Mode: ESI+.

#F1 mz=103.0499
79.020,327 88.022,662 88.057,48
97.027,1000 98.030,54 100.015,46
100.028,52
Ion formula probably C3H7N2O2+. This scan alone may not settle the call. Much of the strong signal is not assigned to this ion. Observed at 6.0 min.

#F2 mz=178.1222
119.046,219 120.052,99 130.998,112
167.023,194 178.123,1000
Ion formula probably C11H16NO+. Observed at 6.1 min.

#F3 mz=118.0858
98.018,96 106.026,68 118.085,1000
Ion formula C5H12NO2+; adduct and structure open. Observed at 5.9 min.

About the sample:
Mass spectrometer: maXis
Sample: run type: blank
Dataset: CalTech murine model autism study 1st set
